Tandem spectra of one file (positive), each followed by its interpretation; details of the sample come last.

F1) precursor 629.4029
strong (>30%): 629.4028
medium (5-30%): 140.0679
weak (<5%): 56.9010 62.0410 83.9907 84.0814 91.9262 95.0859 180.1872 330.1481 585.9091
Tentative composition C37H57O8+. A better scan would help confirm this. RT = 4.5 min

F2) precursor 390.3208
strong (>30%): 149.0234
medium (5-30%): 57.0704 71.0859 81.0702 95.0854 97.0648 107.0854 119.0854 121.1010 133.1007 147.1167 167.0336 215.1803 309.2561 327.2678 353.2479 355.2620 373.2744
Fragments with one fitting formula: 147.1167 C11H15+, 121.1010 C9H13+, 119.0854 C9H11+, 107.0854 C8H11+, 95.0854 C7H11+, 81.0702 C6H9+, 71.0859 C5H11+, 57.0704 C4H9+. No confident formula. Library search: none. RT = 4.5 min

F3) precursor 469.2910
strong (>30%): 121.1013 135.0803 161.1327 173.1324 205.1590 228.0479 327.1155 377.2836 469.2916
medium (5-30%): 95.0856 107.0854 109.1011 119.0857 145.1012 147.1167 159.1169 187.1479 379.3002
Tentative composition C29H41O5+. A better scan would help confirm this. Estimated probability 0.84. RT = 4.5 min.
Peak formulas, by exact mass: 95.0856: C7H11+; 107.0854: C8H11+; 109.1011: C8H13+; 119.0857: C9H11+; 121.1013: C9H13+; 135.0803: C9H11O+; 145.1012: C11H13+; 147.1167: C11H15+; 159.1169: C12H15+; 161.1327: C12H17+; 173.1324: C13H17+; 187.1479: C14H19+; 205.1590: C14H21O+; 377.2836: C27H37O+ loss of C2H4O4; 379.3002: C27H39O+ loss of C2H2O4; 469.2916: C29H41O5+ (precursor)

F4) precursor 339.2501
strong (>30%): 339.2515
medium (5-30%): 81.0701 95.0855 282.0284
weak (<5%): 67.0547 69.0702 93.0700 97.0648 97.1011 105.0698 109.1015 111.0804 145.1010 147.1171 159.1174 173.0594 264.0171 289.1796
Fragments with one fitting formula: 109.1015 C8H13+, 105.0698 C8H9+, 97.1011 C7H13+, 95.0855 C7H11+, 93.0700 C7H9+, 81.0701 C6H9+, 69.0702 C5H9+, 67.0547 C5H7+. No confident formula. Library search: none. RT = 4.5 min

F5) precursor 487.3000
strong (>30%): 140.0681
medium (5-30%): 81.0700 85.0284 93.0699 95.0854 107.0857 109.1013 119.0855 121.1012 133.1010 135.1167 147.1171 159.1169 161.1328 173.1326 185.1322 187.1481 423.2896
Fragments with one fitting formula: 173.1326 C13H17+, 161.1328 C12H17+, 159.1169 C12H15+, 147.1171 C11H15+, 135.1167 C10H15+, 133.1010 C10H13+, 121.1012 C9H13+, 119.0855 C9H11+, 109.1013 C8H13+, 107.0857 C8H11+, 95.0854 C7H11+, 93.0699 C7H9+, 85.0284 C4H5O2+, 81.0700 C6H9+. No confident formula. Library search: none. RT = 4.5 min

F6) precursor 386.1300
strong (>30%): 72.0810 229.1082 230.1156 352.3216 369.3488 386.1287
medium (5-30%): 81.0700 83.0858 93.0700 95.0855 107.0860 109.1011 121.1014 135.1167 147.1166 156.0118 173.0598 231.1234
Tentative composition C18H20N5O3S+. Estimated probability 0.59. RT = 4.5 min.
Peak formulas, by exact mass: 72.0810: C4H10N+; 81.0700: C6H9+; 83.0858: C6H11+; 93.0700: C7H9+; 95.0855: C7H11+; 107.0860: C8H11+; 109.1011: C8H13+; 121.1014: C9H13+; 135.1167: C10H15+; 147.1166: C11H15+; 156.0118: C6H6NO2S+; 173.0598: C11H9O2+; 229.1082: C12H13N4O+ loss of C6H7NO2S; 231.1234: C12H15N4O+ loss of C6H5NO2S; 386.1287: C18H20N5O3S+ (precursor)

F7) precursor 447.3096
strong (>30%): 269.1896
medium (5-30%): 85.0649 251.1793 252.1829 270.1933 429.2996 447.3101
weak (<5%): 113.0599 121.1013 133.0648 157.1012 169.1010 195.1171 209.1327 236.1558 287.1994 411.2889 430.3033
Likely formula C27H42O5 ([M+H]+, ion C27H43O5+). Likely class: Steroids and steroid derivatives. Estimated probability 0.85. RT = 4.6 min.
Peak formulas, by exact mass: 85.0649: C5H9O+; 269.1896: C19H25O+ loss of C8H18O4; 287.1994: C19H27O2+ loss of C8H16O3; 429.2996: C27H41O4+ loss of H2O; 447.3101: C27H43O5+ (precursor)

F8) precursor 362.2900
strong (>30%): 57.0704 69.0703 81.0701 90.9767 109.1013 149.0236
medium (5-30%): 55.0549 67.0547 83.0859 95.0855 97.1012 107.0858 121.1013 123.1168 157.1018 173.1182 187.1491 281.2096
Tentative composition C19H40NO5+. Estimated probability 0.86. RT = 4.6 min.
Peak formulas, by exact mass: 55.0549: C4H7+; 57.0704: C4H9+; 67.0547: C5H7+; 69.0703: C5H9+; 81.0701: C6H9+; 83.0859: C6H11+; 95.0855: C7H11+; 97.1012: C7H13+; 107.0858: C8H11+; 109.1013: C8H13+; 121.1013: C9H13+; 123.1168: C9H15+; 157.1018: C12H13+; 173.1182: C9H17O3+ loss of C10H23NO2; 187.1491: C14H19+ loss of C5H21NO5; 281.2096: C17H29O3+ loss of C2H11NO2

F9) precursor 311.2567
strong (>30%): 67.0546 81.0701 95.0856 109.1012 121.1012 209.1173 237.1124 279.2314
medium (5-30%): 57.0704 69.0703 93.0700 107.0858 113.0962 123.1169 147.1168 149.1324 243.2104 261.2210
Composition C19H35O3+; not identified further. Estimated probability 0.99. RT = 4.6 min.
Peak formulas, by exact mass: 57.0704: C4H9+; 67.0546: C5H7+; 69.0703: C5H9+; 81.0701: C6H9+; 93.0700: C7H9+; 95.0856: C7H11+; 107.0858: C8H11+; 109.1012: C8H13+; 113.0962: C7H13O+ loss of C12H22O2; 121.1012: C9H13+ loss of C10H22O3; 123.1169: C9H15+ loss of C10H20O3; 147.1168: C11H15+ loss of C8H20O3; 149.1324: C11H17+ loss of C8H18O3; 243.2104: C18H27+ loss of CH8O3; 261.2210: C18H29O+ loss of CH6O2; 279.2314: C18H31O2+ loss of CH4O

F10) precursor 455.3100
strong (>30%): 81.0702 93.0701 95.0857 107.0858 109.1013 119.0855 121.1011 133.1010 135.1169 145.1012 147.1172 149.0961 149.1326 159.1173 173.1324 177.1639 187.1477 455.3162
Fragments with one fitting formula: 173.1324 C13H17+, 159.1173 C12H15+, 149.1326 C11H17+, 147.1172 C11H15+, 145.1012 C11H13+, 135.1169 C10H15+, 133.1010 C10H13+, 121.1011 C9H13+, 119.0855 C9H11+, 109.1013 C8H13+, 107.0858 C8H11+, 95.0857 C7H11+, 93.0701 C7H9+, 81.0702 C6H9+. Ranked ion formulas (unconfirmed): C24H43N2O6+ 0.14. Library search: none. RT = 4.6 min

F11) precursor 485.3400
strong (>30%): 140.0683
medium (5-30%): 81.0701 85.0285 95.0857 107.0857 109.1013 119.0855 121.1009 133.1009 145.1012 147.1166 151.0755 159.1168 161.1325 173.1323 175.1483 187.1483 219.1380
Fragments with one fitting formula: 173.1323 C13H17+, 161.1325 C12H17+, 159.1168 C12H15+, 147.1166 C11H15+, 145.1012 C11H13+, 133.1009 C10H13+, 121.1009 C9H13+, 119.0855 C9H11+, 109.1013 C8H13+, 107.0857 C8H11+, 95.0857 C7H11+, 85.0285 C4H5O2+, 81.0701 C6H9+. No confident formula. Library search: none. RT = 4.6 min

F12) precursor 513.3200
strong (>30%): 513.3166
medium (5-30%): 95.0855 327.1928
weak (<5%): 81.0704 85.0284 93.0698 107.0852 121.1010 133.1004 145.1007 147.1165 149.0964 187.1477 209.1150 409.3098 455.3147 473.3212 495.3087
Tentative composition C31H45O6+. Estimated probability 0.55. RT = 4.6 min.
Peak formulas, by exact mass: 81.0704: C6H9+; 85.0284: C4H5O2+; 93.0698: C7H9+; 95.0855: C7H11+; 107.0852: C8H11+; 121.1010: C9H13+; 133.1004: C10H13+; 145.1007: C11H13+; 147.1165: C11H15+; 149.0964: C10H13O+; 187.1477: C14H19+; 409.3098: C28H41O2+ loss of C3H4O4; 455.3147: C29H43O4+ loss of C2H2O2; 495.3087: C31H43O5+ loss of H2O; 513.3166: C31H45O6+ (precursor)

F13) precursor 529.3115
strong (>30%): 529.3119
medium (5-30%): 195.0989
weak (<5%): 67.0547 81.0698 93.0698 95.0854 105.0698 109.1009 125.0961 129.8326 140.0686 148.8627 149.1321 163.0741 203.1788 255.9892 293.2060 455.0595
Fragments with one fitting formula: 149.1321 C11H17+, 109.1009 C8H13+, 105.0698 C8H9+, 95.0854 C7H11+, 93.0698 C7H9+, 81.0698 C6H9+, 67.0547 C5H7+. No confident formula. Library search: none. RT = 4.6 min

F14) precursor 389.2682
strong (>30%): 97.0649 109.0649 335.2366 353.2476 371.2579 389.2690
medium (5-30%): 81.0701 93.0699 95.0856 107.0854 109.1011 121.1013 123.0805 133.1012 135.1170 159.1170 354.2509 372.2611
Tentatively 12beta-Hydroxy-3-oxochol-4-en-24-oic Acid, CC(CCC(=O)O)C1CCC2C3CCC4=CC(=O)CCC4(C)C3CC(O)C12C or a related isomer (C24H36O4, [M+H]+). Likely class: Steroids and steroid derivatives. Estimated probability 0.51. RT = 4.6 min.
Possible structures for C24H36O4 [M+H]+ (probability): 12beta-Hydroxy-3-oxochol-4-en-24-oic Acid, CC(CCC(=O)O)C1CCC2C3CCC4=CC(=O)CCC4(C)C3CC(O)C12C (0.34); 7alpha-hydroxy-3-oxochol-4-en-24-oate, CC(CCC(=O)O)C1CCC2C3C(O)CC4=CC(=O)CCC4(C)C3CCC12C (0.09); CC(CCC(=O)O)C1CCC2C3CCC4=CC(=O)CCC4(C)C3(O)CCC12C (0.06); 6beta-Hydroxy-3-oxochol-4-en-24-oic Acid, CC(CCC(=O)O)C1CCC2C3CC(O)C4=CC(=O)CCC4(C)C3CCC12C (0.06); not listed (0.45)
Peak formulas, by exact mass: 81.0701: C6H9+; 93.0699: C7H9+; 95.0856: C7H11+; 97.0649: C6H9O+; 107.0854: C8H11+; 109.0649: C7H9O+; 109.1011: C8H13+; 121.1013: C9H13+; 123.0805: C8H11O+; 133.1012: C10H13+; 135.1170: C10H15+; 159.1170: C12H15+; 335.2366: C24H31O+ loss of 3 H2O; 353.2476: C24H33O2+ loss of 2 H2O; 371.2579: C24H35O3+ loss of H2O; 389.2690: C24H37O4+ (precursor)

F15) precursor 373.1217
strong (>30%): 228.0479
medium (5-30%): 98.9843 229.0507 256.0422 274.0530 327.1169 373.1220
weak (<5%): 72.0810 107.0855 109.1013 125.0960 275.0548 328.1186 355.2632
Likely formula C19H20N2O4S ([M+H]+, ion C19H21N2O4S+). Estimated probability 0.75. RT = 4.6 min.
Possible structures for C19H20N2O4S [M+H]+ (probability): CC(C(=O)NC(C(=O)O)C(C)C)c1ccc2oc(-c3cccs3)nc2c1 (in silico) (0.19); not listed (0.81)
Peak formulas, by exact mass: 228.0479: C13H10NOS+ loss of C6H11NO3; 256.0422: C14H10NO2S+ loss of C5H11NO2; 274.0530: C14H12NO3S+ loss of C5H9NO; 327.1169: C18H19N2O2S+ loss of CH2O2; 373.1220: C19H21N2O4S+ (precursor)

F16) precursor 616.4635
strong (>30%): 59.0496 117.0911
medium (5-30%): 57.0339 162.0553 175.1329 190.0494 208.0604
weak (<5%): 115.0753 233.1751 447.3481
[M+NH4]+ of C30H62O11, probably PPG (10), CC(O)COC(C)COC(C)COC(C)COC(C)COC(C)COC(C)COC(C)COC(C)COC(C)CO. Likely class: Organooxygen compounds. Estimated probability 0.88. RT = 4.6 min.
Possible structures for C30H62O11 [M+NH4]+ (probability): PPG (10), CC(O)COC(C)COC(C)COC(C)COC(C)COC(C)COC(C)COC(C)COC(C)COC(C)CO (0.88); CC(O)COC(C)COC(C)COC(C)COC(C)COCC(C)OCC(C)OCC(C)OCC(C)OCC(C)O (0.04); not listed (0.08)
Peak formulas, by exact mass: 57.0339: C3H5O+; 59.0496: C3H7O+; 117.0911: C6H13O2+; 162.0553: C9H8NO2+; 175.1329: C9H19O3+; 190.0494: C10H8NO3+; 208.0604: C10H10NO4+; 233.1751: C12H25O4+

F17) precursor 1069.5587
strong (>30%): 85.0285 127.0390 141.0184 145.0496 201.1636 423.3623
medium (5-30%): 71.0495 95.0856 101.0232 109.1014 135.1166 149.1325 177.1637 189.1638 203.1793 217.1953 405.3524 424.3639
[M+H]+ of C54H84O21; probably Soyasaponin bg, CC1=C(O)C(=O)CC(OC2CC(C)(C)CC3C4=CCC5C6(C)CCC(OC7OC(C(=O)O)C(O)C(O)C7OC7OC(CO)C(O)C(O)C7OC7OC(C)C(O)C(O)C7O)C(C)(CO)C6CCC5(C)C4(C)CCC23C)O1 or a near isomer. Estimated probability 0.89. RT = 4.6 min.
Possible structures (probability): Soyasaponin bg, CC1=C(O)C(=O)CC(OC2CC(C)(C)CC3C4=CCC5C6(C)CCC(OC7OC(C(=O)O)C(O)C(O)C7OC7OC(CO)C(O)C(O)C7OC7OC(C)C(O)C(O)C7O)C(C)(CO)C6CCC5(C)C4(C)CCC23C)O1 as [M+H]+ (0.21); Primulic acid, CC1OC(OC2C(OC3CCC4(C)C(CCC5(C)C4CC=C4C6CC(C)(C)CCC6(CO)C(O)CC45C)C3(C)C)OC(C(=O)O)C(OC3OC(COC4OC(CO)C(O)C(O)C4O)C(O)C(O)C3O)C2O)C(O)C(O)C1O as [M+H-2H2O]+ (0.03); not listed (0.76)
Peak formulas, by exact mass: 71.0495: C4H7O+; 85.0285: C4H5O2+; 95.0856: C7H11+; 101.0232: C4H5O3+; 109.1014: C8H13+; 127.0390: C6H7O3+; 135.1166: C10H15+; 141.0184: C6H5O4+; 145.0496: C6H9O4+; 149.1325: C11H17+; 177.1637: C13H21+; 189.1638: C14H21+; 201.1636: C15H21+; 203.1793: C15H23+; 217.1953: C16H25+; 405.3524: C30H45+; 423.3623: C30H47O+

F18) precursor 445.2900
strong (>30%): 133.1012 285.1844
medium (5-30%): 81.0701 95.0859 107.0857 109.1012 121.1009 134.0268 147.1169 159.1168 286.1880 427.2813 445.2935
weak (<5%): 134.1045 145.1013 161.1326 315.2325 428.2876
Precursor loses H2O to 427.2813. Ranked ion formulas (unconfirmed): C22H41N2O7+ 0.62. The first would be C22H40N2O7 as [M+H]+. Assuming C22H41N2O7+: main product ions: 427.2813 C22H39N2O6+, 315.2325 C21H31O2+, 285.1844 C19H25O2+, 161.1326 C12H17+, 159.1168 C12H15+, 147.1169 C11H15+, 145.1013 C11H13+, 133.1012 C10H13+, 121.1009 C9H13+, 109.1012 C8H13+, 107.0857 C8H11+, 95.0859 C7H11+, 81.0701 C6H9+. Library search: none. RT = 4.6 min

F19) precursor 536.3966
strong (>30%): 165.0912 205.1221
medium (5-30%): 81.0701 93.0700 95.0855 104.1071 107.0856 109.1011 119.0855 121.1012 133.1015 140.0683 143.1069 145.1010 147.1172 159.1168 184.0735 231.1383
Likely formula C31H50O6 ([M+NH4]+, ion C31H54NO6+). A better scan would help confirm this. Estimated probability 0.71. RT = 4.6 min.
Peak formulas, by exact mass: 81.0701: C6H9+; 93.0700: C7H9+; 95.0855: C7H11+; 107.0856: C8H11+; 109.1011: C8H13+; 119.0855: C9H11+; 121.1012: C9H13+; 133.1015: C10H13+; 143.1069: C8H15O2+; 145.1010: C11H13+; 147.1172: C11H15+; 159.1168: C12H15+; 165.0912: C10H13O2+; 205.1221: C13H17O2+; 231.1383: C15H19O2+

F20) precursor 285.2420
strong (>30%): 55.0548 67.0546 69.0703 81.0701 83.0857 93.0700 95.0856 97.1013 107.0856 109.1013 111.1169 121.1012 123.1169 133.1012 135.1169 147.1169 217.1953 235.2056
Composition C17H33O3+; not identified further. Likely class: Fatty Acyls. Estimated probability 1.00. RT = 4.7 min.
Peak formulas, by exact mass: 55.0548: C4H7+; 67.0546: C5H7+; 69.0703: C5H9+; 81.0701: C6H9+; 83.0857: C6H11+; 93.0700: C7H9+ loss of C10H24O3; 95.0856: C7H11+ loss of C10H22O3; 97.1013: C7H13+ loss of C10H20O3; 107.0856: C8H11+ loss of C9H22O3; 109.1013: C8H13+ loss of C9H20O3; 111.1169: C8H15+ loss of C9H18O3; 121.1012: C9H13+ loss of C8H20O3; 123.1169: C9H15+ loss of C8H18O3; 133.1012: C10H13+ loss of C7H20O3; 135.1169: C10H15+ loss of C7H18O3; 147.1169: C11H15+ loss of C6H18O3; 217.1953: C16H25+ loss of CH8O3; 235.2056: C16H27O+ loss of CH6O2

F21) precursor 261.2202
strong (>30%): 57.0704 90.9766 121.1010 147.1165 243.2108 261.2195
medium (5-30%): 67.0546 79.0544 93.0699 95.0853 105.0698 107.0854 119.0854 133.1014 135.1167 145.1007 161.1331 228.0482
Composition C18H29O+; not identified further. Estimated probability 1.00. RT = 4.7 min.
Peak formulas, by exact mass: 57.0704: C4H9+; 67.0546: C5H7+ loss of C13H22O; 79.0544: C6H7+ loss of C12H22O; 93.0699: C7H9+ loss of C11H20O; 95.0853: C7H11+ loss of C11H18O; 105.0698: C8H9+ loss of C10H20O; 107.0854: C8H11+ loss of C10H18O; 119.0854: C9H11+ loss of C9H18O; 121.1010: C9H13+ loss of C9H16O; 133.1014: C10H13+ loss of C8H16O; 135.1167: C10H15+ loss of C8H14O; 145.1007: C11H13+ loss of C7H16O; 147.1165: C11H15+ loss of C7H14O; 161.1331: C12H17+ loss of C6H12O; 243.2108: C18H27+ loss of H2O; 261.2195: C18H29O+ (precursor)

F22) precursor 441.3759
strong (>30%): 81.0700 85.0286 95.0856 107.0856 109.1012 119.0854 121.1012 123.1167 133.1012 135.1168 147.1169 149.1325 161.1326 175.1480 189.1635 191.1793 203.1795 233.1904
Tentative composition C30H49O2+. Likely class: Prenol lipids. A better scan would help confirm this. Estimated probability 0.89. RT = 4.7 min.
Peak formulas, by exact mass: 81.0700: C6H9+; 85.0286: C4H5O2+; 95.0856: C7H11+; 107.0856: C8H11+; 109.1012: C8H13+; 119.0854: C9H11+; 121.1012: C9H13+; 123.1167: C9H15+; 133.1012: C10H13+; 135.1168: C10H15+; 147.1169: C11H15+; 149.1325: C11H17+; 161.1326: C12H17+; 175.1480: C13H19+; 189.1635: C14H21+; 191.1793: C14H23+; 203.1795: C15H23+; 233.1904: C16H25O+

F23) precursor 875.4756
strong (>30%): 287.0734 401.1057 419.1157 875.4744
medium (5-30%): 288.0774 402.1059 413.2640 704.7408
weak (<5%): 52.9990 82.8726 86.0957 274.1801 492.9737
Likely formula C45H72O15 ([M+Na]+, ion C45H72NaO15+). Estimated probability 0.71. RT = 4.8 min.
Peak formulas, by exact mass: 52.9990: CH2NaO+; 287.0734: C10H16NaO8+; 413.2640: C24H38NaO4+; 875.4744: C45H72NaO15+ (precursor)

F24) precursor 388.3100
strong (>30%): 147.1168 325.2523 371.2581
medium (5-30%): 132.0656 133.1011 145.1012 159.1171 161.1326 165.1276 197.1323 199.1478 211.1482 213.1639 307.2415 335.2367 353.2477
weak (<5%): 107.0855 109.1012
Fragments with one fitting formula: 161.1326 C12H17+, 159.1171 C12H15+, 147.1168 C11H15+, 145.1012 C11H13+, 133.1011 C10H13+, 132.0656 C5H10NO3+. No confident formula. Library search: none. RT = 4.8 min

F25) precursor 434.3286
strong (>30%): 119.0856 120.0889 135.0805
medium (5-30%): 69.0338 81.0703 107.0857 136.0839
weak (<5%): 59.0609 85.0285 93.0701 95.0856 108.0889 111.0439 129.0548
Tentative composition C26H44NO4+. A better scan would help confirm this. Estimated probability 0.88. RT = 4.8 min.
Peak formulas, by exact mass: 69.0338: C4H5O+; 81.0703: C6H9+; 95.0856: C7H11+; 107.0857: C8H11+; 119.0856: C9H11+; 129.0548: C6H9O3+; 135.0805: C9H11O+

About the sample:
Organism: Mus musculus
Mass spectrometer: Q Exactive
Preparation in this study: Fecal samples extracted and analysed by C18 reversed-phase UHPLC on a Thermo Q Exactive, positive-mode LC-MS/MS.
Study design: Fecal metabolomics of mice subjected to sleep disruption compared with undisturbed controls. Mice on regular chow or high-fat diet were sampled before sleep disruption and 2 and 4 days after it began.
Sample: medium: regular chow diet; treatment: sleep disruption; latitude and longitude as deposited: 42.06 N, 87.67 W; time: day 4 of sleep disruption; material: feces; strain: C57BL/6N; method: C18 RP UHPLC, Q Exactive, positive mode
Data set: ONR MouseStudy
